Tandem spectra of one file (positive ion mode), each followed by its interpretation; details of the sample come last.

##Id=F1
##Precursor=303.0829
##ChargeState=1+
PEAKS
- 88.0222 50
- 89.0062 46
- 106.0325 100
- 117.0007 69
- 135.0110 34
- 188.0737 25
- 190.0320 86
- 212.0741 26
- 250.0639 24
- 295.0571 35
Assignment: Ranked ion formulas (unconfirmed): C12H19N2O3S2+ (score 0.21, explains 83%). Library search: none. Elutes at 5.8 min.

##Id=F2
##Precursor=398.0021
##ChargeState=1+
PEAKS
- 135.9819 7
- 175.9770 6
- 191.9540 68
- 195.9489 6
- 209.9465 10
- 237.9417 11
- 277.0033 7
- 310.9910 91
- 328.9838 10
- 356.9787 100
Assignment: Reads as inorganic or metal-containing ion. (p = 0.80). Elutes at 5.8 min.

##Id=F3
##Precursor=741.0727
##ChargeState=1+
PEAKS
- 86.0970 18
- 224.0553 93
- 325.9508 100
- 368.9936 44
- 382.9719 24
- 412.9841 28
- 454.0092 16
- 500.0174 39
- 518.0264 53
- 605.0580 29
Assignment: Small ions: 86.0970 C5H12N+. Often a marker: 86.0970 (leucine or isoleucine immonium); isomers are possible. Formula: undetermined. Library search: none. Elutes at 6.1 min.

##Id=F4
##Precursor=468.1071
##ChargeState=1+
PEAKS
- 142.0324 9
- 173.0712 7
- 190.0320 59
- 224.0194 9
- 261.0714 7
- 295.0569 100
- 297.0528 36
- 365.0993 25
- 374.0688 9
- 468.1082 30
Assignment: C20H26N3O4S3+; most likely C20H25N3O4S3 as [M+H]+. No structure assigned. Likely class: Carboxylic acids and derivatives. (p = 0.88). Elutes at 6.3 min.
Assigned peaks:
- 142.0324 C6H8NOS+
- 173.0712 C10H9N2O+
- 190.0320 C10H8NOS+
- 224.0194 C10H10NOS2+
- 295.0569 C13H15N2O2S2+
- 297.0528 C16H13N2S2+
- 365.0993 C17H21N2O3S2+
- 468.1082 C20H26N3O4S3+ (precursor)
Chance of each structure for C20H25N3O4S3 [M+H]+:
- 0.13 CC(C)(C1=NC(C(=O)O)CS1)C(O)C1CSC(C2CSC(c3ccccc3O)=N2)N1 (in silico)
- 0.06 CC(C1=NC(C)(C(=O)O)CS1)C(O)C1CSC(C2CSC(c3ccccc3O)=N2)N1 (in silico)
- 0.04 COC(=O)C1(C)CSC(CC(O)C2CSC(C3CSC(c4ccccc4O)=N3)N2)=N1 (in silico)
- 0.77 other

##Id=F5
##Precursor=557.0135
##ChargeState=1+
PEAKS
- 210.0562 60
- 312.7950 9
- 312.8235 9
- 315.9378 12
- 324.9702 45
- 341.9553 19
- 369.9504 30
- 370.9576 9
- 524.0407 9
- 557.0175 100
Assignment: Reads as inorganic or metal-containing ion. (p = 0.80). Elutes at 6.6 min.

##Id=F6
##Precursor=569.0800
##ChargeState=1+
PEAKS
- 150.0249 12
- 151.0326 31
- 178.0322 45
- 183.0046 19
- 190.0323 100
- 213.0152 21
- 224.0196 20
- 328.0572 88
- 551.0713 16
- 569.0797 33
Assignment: Precursor loses H2O to 551.0713. Formula: undetermined. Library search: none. Elutes at 6.9 min.

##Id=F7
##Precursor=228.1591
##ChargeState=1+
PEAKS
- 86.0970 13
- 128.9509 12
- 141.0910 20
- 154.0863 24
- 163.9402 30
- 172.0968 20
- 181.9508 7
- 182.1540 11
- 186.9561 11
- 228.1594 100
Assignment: Composition C12H22NO3+; not identified further. (p = 0.99). Elutes at 6.9 min.
Assigned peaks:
- 86.0970 C5H12N+
- 141.0910 C8H13O2+ loss of C4H9NO
- 154.0863 C8H12NO2+ loss of C4H10O
- 172.0968 C8H14NO3+ loss of C4H8
- 182.1540 C11H20NO+ loss of CH2O2
- 228.1594 C12H22NO3+ (precursor)

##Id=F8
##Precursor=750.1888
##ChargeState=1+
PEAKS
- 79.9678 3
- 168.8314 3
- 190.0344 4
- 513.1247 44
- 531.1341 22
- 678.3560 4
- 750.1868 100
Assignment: Ranked ion formulas (unconfirmed): C33H36NO19+ (score 0.28, explains 70%). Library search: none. Elutes at 7.1 min.

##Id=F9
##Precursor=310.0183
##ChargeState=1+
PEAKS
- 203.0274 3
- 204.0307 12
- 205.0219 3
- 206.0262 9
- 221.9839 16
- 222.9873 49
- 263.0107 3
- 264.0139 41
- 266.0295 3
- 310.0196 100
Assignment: Precursor loses CH2O2 to 264.0139. Ranked ion formulas (unconfirmed): C11H13NNaO4S2+ (score 0.11, explains 89%). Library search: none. Elutes at 7.1 min.

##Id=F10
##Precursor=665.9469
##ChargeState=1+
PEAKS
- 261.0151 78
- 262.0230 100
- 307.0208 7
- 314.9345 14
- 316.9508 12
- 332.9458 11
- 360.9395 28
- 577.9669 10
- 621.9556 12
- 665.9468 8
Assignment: Reads as inorganic or metal-containing ion. (p = 0.80). Elutes at 7.2 min.

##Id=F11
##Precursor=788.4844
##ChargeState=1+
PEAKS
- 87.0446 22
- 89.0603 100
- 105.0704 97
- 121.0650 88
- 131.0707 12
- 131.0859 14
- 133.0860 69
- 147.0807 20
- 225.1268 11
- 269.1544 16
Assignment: C40H70NO14+; most likely C40H66O14 as [M+NH4]+. No structure assigned. (p = 0.80). Elutes at 7.5 min.
Assigned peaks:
- 87.0446 C4H7O2+
- 89.0603 C4H9O2+
- 105.0704 C8H9+
- 121.0650 C8H9O+
- 131.0707 C6H11O3+
- 131.0859 C10H11+
- 133.0860 C6H13O3+
- 147.0807 C10H11O+
- 225.1268 C16H17O+
- 269.1544 C18H21O2+

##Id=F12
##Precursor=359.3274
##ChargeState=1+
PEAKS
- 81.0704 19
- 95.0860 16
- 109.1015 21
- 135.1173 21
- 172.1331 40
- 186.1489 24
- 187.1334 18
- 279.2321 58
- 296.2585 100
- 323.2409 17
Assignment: Best ion formula, uncertain: C20H43N2O3+. The call may need more than this one scan. (p = 0.50). Elutes at 7.5 min.
Assigned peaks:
- 81.0704 C6H9+
- 95.0860 C7H11+
- 109.1015 C8H13+
- 135.1173 C10H15+
- 172.1331 C9H18NO2+
- 186.1489 C10H20NO2+
- 187.1334 C10H19O3+
- 296.2585 C18H34NO2+ loss of C2H9NO

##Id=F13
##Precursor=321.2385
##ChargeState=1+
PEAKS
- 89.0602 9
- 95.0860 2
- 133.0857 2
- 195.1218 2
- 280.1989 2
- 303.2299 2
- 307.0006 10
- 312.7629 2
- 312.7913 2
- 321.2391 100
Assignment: Composition C18H34NaO3+; not identified further. This ion alone may not settle the call. Elutes at 7.7 min.

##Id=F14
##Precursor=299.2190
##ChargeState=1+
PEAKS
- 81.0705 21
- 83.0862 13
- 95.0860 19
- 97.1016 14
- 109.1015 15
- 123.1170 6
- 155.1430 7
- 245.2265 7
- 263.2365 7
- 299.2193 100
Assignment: Small ions: 97.1016 C7H13+, 95.0860 C7H11+, 83.0862 C6H11+, 81.0705 C6H9+. Formula: undetermined. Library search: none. Elutes at 7.7 min.

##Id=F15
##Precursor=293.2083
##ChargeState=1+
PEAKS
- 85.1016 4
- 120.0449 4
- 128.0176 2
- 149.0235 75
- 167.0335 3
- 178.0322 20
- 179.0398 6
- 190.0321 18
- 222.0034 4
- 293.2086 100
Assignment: Composition C16H30NaO3+; not identified further. This ion alone may not settle the call. Elutes at 7.9 min.

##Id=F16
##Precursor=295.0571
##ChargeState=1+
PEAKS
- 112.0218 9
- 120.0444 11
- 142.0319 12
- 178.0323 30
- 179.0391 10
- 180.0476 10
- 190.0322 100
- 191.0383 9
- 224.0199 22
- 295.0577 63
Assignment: C13H15N2O2S2+; most likely C13H14N2O2S2 as [M+H]+. No structure assigned. (p = 0.90). Elutes at 8.0 min.
Assigned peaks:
- 112.0218 C5H6NS+
- 120.0444 C7H6NO+
- 142.0319 C6H8NOS+
- 178.0323 C9H8NOS+
- 180.0476 C9H10NOS+
- 190.0322 C10H8NOS+
- 224.0199 C10H10NOS2+ loss of C3H5NO
- 295.0577 C13H15N2O2S2+ (precursor)
Chance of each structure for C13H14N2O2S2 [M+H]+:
- 0.20 O=CC1CSC(C2CSC(c3ccccc3O)=N2)N1 (in silico)
- 0.80 other

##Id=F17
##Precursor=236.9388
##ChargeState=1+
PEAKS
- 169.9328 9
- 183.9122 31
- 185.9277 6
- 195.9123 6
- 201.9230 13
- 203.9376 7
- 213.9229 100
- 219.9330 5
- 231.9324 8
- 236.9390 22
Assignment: Reads as inorganic or metal-containing ion. (p = 0.80). Elutes at 11.3 min.

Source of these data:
Source: Escherichia coli
Acquired on: Q Exactive
Preparation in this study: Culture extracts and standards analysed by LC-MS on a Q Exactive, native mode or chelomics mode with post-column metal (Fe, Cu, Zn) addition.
Material: culture extract
Treatment: domoic acid
Method: chelomics
Strain: Nissle
Data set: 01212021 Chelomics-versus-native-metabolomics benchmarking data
